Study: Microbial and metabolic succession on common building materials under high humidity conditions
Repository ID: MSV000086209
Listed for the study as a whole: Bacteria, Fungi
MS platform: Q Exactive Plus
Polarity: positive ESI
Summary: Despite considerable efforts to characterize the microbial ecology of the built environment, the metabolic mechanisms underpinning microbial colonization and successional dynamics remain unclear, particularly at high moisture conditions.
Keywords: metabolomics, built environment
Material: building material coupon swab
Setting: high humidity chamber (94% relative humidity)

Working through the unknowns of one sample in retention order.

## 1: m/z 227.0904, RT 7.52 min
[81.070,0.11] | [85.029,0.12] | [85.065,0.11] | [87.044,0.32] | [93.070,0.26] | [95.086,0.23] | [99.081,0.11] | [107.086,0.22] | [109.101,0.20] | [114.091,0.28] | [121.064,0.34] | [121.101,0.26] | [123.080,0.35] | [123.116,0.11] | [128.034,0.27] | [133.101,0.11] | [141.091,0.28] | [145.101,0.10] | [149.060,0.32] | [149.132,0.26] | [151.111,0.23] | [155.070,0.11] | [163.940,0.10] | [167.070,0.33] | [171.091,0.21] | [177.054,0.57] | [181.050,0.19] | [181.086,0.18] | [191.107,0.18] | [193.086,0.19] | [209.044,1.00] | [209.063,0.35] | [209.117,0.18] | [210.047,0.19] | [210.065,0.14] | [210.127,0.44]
Losses from the precursor: CH2O2 to 181.086, C2H6O to 181.050, C2H4O2 to 167.070, C3H2O3 to 141.091. Composition C11H15O5+; not identified further. (p = 0.98).
Structure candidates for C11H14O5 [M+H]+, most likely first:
- Genipin, COC(=O)C1=COC(O)C2C(CO)=CCC12 0.11
- Papyracillic acid A, C=C1C(C)C(C)(O)OC12OC(=O)C=C2OC 0.07
- COC(=O)C1=COC(O)C2C1CC1OC12C 0.06
- none of these 0.76

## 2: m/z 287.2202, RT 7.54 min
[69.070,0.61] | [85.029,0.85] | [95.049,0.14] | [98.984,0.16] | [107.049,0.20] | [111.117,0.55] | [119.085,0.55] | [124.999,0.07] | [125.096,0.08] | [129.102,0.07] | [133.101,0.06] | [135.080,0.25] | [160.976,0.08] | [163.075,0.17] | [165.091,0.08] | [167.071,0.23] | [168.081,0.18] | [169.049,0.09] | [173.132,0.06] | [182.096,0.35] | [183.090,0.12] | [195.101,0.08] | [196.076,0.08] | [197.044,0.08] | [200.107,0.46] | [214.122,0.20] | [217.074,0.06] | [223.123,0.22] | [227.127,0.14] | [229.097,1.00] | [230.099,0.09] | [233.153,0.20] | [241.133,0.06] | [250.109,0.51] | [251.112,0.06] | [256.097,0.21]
Ion formula probably C16H31O4+.

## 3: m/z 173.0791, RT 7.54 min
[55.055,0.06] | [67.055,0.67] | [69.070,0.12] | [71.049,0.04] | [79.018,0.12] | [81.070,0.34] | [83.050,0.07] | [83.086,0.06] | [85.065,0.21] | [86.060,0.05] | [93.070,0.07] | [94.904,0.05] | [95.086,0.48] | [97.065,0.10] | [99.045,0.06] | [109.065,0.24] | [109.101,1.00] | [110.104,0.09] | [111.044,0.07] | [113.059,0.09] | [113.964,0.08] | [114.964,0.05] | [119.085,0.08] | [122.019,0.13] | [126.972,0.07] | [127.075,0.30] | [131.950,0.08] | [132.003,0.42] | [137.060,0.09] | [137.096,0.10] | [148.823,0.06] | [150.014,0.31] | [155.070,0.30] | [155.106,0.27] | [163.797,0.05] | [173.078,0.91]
Losses from the precursor: H2O to 155.070, CH2O2 to 127.075. By mass alone: 155.070 C8H11O3+, 127.075 C7H11O2+, 95.086 C7H11+.

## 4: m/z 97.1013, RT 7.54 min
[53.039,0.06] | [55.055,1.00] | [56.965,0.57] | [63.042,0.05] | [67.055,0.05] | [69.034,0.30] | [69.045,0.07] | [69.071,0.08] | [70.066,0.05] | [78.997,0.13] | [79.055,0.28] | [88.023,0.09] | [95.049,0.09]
Losses from the precursor: C3H6 to 55.055. Composition C7H13+; not identified further. May be an in-source fragment.

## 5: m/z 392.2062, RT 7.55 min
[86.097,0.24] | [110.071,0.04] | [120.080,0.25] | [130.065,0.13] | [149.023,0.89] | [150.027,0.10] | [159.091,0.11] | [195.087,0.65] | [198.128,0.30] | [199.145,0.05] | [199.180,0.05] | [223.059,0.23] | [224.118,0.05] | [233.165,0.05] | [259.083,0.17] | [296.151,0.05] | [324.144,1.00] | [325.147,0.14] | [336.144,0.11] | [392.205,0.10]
Losses from the precursor: C4H8 to 336.144. Tentatively Roquefortine D, C=CC(C)(C)C12CC3C(=O)NC(Cc4cnc[nH]4)C(=O)N3C1Nc1ccccc12 or a related isomer (C22H25N5O2, [M+H]+). Class: Indoles and derivatives. (p = 0.55).
Structure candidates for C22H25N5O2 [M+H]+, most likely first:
- Roquefortine D, C=CC(C)(C)C12CC3C(=O)NC(Cc4cnc[nH]4)C(=O)N3C1Nc1ccccc12 0.55
- CC(C)=CCC12CC3C(=O)NC(Cc4cnc[nH]4)C(=O)N3C1Nc1ccccc12 0.12
- CC(C)=CCc1[nH]c2ccccc2c1CC1NC(=O)C(Cc2cnc[nH]2)NC1=O 0.06
- none of these 0.27

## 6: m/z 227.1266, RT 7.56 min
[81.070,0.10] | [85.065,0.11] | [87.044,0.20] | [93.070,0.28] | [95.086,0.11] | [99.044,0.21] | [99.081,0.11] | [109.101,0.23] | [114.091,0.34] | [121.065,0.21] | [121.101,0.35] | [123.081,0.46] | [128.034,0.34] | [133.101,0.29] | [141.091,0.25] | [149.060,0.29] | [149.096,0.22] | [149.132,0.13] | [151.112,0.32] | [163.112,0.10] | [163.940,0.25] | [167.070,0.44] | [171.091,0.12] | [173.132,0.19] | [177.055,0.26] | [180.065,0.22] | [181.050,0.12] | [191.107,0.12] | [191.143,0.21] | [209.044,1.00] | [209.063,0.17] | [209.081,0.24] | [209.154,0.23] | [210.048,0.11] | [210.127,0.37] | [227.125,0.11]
Losses from the precursor: 2 H2O to 191.107, CH2O2 + H2O to 163.112, C5H8O4 to 95.086, C6H10O4 to 81.070. Ion formula probably C12H19O4+. (p = 0.59)

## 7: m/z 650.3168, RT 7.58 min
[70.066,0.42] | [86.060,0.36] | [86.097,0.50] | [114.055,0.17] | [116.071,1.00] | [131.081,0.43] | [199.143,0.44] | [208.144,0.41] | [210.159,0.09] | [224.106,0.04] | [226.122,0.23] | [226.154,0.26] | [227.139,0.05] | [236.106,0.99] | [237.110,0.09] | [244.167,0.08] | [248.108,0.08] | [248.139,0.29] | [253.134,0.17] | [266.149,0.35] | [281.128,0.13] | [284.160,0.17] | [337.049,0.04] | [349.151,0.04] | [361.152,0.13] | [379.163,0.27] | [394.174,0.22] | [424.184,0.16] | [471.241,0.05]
By mass alone: 131.081 C5H11N2O2+, 116.071 C5H10NO2+, 86.097 C5H12N+.

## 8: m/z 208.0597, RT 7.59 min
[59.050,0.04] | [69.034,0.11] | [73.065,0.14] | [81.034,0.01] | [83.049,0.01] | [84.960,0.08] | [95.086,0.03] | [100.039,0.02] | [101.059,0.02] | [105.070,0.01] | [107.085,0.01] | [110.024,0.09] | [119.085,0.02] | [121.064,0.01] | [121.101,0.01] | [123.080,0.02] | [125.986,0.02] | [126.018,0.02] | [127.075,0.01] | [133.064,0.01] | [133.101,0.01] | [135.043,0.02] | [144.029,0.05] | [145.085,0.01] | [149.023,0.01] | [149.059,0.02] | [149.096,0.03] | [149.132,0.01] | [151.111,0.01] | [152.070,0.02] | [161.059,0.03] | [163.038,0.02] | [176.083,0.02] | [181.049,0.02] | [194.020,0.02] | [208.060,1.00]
Losses from the precursor: HCN to 181.049, CH3NO to 163.038. Ion C10H10NO4+, likely [M+H]+ of C10H9NO4; structure open.

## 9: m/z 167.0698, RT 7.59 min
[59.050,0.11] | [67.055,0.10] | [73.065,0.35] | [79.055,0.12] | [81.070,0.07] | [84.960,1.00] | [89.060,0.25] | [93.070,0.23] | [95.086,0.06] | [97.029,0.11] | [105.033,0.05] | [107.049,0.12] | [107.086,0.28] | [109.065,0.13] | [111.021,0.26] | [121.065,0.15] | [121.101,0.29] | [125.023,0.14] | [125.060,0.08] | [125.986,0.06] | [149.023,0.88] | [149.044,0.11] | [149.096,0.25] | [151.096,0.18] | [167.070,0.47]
Losses from the precursor: C3H6 to 125.023, CH2O2 to 121.065, C2H4O2 to 107.049, C2H2O3 to 93.070. Ion C9H11O3+, likely [M+H]+ of C9H10O3; structure open. Some main peaks are unassigned, so the spectrum may be mixed.

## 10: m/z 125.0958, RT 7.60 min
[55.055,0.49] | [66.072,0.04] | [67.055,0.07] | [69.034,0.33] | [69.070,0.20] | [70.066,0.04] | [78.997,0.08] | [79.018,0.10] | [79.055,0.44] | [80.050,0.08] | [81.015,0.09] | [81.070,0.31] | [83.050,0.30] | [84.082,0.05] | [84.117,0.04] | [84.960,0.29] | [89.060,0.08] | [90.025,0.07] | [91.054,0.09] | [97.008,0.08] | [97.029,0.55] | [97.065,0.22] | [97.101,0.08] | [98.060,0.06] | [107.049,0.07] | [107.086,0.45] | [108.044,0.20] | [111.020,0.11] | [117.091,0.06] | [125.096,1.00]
Losses from the precursor: H2O to 107.086, C3H6 to 83.050, C2H6O to 79.055, C4H8 to 69.034. Composition C8H13O+; not identified further. (p = 0.98)

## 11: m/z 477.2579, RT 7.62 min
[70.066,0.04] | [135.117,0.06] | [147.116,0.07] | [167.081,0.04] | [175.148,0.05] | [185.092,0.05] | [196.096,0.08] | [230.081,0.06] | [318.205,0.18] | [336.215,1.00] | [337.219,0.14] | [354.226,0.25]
By mass alone: 147.116 C11H15+, 135.117 C10H15+.

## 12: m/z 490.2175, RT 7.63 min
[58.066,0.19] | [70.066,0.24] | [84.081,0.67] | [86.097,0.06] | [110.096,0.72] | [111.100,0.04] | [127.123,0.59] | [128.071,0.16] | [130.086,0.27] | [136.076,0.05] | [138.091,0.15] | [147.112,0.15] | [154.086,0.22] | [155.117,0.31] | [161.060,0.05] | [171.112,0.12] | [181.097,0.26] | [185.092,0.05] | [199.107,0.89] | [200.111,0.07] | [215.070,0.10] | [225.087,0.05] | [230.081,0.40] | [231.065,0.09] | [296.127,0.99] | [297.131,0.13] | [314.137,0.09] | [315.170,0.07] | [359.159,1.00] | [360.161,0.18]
By mass alone: 127.123 C7H15N2+, 110.096 C7H12N+, 84.081 C5H10N+.

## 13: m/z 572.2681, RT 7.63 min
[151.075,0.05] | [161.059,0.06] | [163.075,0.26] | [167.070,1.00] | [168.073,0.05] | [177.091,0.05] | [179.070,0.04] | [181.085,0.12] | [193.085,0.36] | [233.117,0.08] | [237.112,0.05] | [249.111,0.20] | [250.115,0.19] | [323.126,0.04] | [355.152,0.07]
Peaks explained: 193.085 C11H13O3+, 167.070 C9H11O3+, 163.075 C10H11O2+. Tentatively Ssioriside, COc1cc(CC(CO)C(COC2OCC(O)C(O)C2O)Cc2cc(OC)c(O)c(OC)c2)cc(OC)c1O or a related isomer (C27H38O12, [M+NH4]+). Class: Lignan glycosides. (p = 0.67).
Structure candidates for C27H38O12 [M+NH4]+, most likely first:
- Ssioriside, COc1cc(CC(CO)C(COC2OCC(O)C(O)C2O)Cc2cc(OC)c(O)c(OC)c2)cc(OC)c1O 0.67
- none of these 0.33

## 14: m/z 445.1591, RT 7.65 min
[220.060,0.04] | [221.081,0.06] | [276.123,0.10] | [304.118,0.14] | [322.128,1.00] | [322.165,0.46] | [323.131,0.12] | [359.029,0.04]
Ion formula probably C22H25N2O8+. This ion alone may not settle the call. (p = 0.88)

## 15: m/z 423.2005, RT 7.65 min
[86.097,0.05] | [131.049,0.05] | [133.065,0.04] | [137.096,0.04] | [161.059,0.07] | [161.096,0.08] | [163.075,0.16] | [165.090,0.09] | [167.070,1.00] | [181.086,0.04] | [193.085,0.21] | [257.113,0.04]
Fragments: 193.085 C11H13O3+, 167.070 C9H11O3+, 165.090 C10H13O2+, 163.075 C10H11O2+, 161.096 C11H13O+, 161.059 C10H9O2+. [M+H]+ of C22H30O8; best candidate, uncertain: 5,5'-Dimethoxysecoisolariciresinol, COc1cc(CC(CO)C(CO)Cc2cc(OC)c(O)c(OC)c2)cc(OC)c1O. Class: Dibenzylbutane lignans. (p = 0.52).
Structure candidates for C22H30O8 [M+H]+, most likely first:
- 5,5'-Dimethoxysecoisolariciresinol, COc1cc(CC(CO)C(CO)Cc2cc(OC)c(O)c(OC)c2)cc(OC)c1O 0.52
- COc1cc(CC(O)C(O)CC(O)CCc2cc(OC)c(O)c(OC)c2)ccc1O 0.04
- none of these 0.44

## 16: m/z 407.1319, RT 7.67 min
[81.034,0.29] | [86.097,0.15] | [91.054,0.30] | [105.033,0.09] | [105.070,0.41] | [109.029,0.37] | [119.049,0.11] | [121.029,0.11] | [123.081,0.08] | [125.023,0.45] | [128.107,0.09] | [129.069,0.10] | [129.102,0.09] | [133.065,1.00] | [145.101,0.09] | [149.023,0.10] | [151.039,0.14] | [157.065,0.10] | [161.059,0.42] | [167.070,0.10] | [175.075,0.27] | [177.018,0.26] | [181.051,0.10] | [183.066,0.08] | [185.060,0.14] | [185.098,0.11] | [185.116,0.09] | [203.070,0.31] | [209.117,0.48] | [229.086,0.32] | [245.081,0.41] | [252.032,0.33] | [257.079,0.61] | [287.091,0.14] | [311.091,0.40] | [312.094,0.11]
Losses from the precursor: C6H10O5 to 245.081. By mass alone: 125.023 C6H5O3+, 109.029 C6H5O2+, 105.070 C8H9+.
